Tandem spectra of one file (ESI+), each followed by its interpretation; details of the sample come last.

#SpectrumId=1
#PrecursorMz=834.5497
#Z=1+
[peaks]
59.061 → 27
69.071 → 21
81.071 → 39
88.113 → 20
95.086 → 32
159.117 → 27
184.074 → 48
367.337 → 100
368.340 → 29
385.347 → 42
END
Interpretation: Small ions: 95.086 C7H11+, 88.113 C5H14N+, 81.071 C6H9+, 69.071 C5H9+, 59.061 C2H7N2+. No confident formula. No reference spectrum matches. Retention time: 15.0 min.

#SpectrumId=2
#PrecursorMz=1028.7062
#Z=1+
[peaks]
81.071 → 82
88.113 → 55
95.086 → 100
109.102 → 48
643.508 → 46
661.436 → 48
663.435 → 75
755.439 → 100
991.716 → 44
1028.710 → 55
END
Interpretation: Tentative composition C65H99KNO6+. This ion alone may not settle the call. Estimated probability 0.59. Retention time: 15.0 min.
Assigned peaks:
81.071 C6H9+
88.113 C5H14N+
95.086 C7H11+
109.102 C8H13+
663.435 C47H60K+
1028.710 precursor

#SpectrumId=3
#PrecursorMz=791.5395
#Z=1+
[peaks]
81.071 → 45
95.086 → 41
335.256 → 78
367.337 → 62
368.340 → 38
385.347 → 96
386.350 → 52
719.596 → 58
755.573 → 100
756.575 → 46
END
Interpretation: Small ions: 95.086 C7H11+, 81.071 C6H9+. No confident formula. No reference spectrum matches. Retention time: 15.0 min.

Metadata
Source: Homo sapiens
Instrument: Q-Exactive
Preparation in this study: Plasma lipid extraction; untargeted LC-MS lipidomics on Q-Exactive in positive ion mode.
Material: plasma
Clinical group: normal control
Method: positive mode LC-MS, Q-Exactive
Project: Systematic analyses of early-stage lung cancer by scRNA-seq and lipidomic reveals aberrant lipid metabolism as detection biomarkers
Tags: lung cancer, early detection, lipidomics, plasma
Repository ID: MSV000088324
